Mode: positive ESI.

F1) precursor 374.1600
strong (>30%): 181.0499 [C9H9O4+] 163.0400 [C9H7O3+] 287.0930 [C16H15O5+ loss of C4H9NO] 107.0505 [C7H7O+] 139.0402 [C7H7O3+]
medium (5-30%): 88.0769 [C4H10NO+] 182.0515 135.0450 [C8H7O2+] 193.0504 [C10H9O4+] 294.9571
Result: C20H24NO6+; most likely C20H23NO6 as [M+H]+. No structure assigned. Confidence 0.71. Retention time: 3.2 min.

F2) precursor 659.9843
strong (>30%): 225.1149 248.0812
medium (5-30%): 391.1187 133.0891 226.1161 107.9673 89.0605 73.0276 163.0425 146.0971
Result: By mass alone: 146.0971 C10H12N+, 89.0605 C4H9O2+. Retention time: 3.9 min.

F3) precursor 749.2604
strong (>30%): 177.0554 [C10H9O3+] 437.1950 [C33H25O+]
medium (5-30%): 257.0818 [C15H13O4+] 231.0670 [C13H11O4+] 178.0589 145.0289 [C9H5O2+] 259.0971 [C15H15O4+] 438.1978
weak (<5%): 381.1354 [C22H21O6+] 285.1136 [C17H17O4+]
Result: Tentative composition C43H41O12+. Confidence 0.53. Retention time: 4.5 min.

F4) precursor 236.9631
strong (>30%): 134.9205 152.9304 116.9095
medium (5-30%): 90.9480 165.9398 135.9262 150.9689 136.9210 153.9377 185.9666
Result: Likely inorganic or metal-containing ion. Confidence 0.80. Retention time: 9.8 min.

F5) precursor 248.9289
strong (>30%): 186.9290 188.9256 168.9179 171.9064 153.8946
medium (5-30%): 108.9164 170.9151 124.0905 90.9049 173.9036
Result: Likely inorganic or metal-containing ion. Confidence 0.80. Retention time: 9.8 min.

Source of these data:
MS platform: impact HD
This injection: material: mixture of 33 dietary reference standards; run type: standard
Dataset: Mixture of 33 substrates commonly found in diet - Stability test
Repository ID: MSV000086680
